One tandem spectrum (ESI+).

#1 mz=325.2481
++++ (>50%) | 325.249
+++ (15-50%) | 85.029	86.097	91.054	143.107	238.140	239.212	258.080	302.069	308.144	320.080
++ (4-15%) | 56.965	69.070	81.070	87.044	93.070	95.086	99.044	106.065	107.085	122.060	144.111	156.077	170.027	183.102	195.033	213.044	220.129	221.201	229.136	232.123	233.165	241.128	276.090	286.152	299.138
The ion is C18H33N2O3+. This scan alone may not settle the call. RT 251 s.

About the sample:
Source: Homo sapiens
Mass spectrometer: Q Exactive
Study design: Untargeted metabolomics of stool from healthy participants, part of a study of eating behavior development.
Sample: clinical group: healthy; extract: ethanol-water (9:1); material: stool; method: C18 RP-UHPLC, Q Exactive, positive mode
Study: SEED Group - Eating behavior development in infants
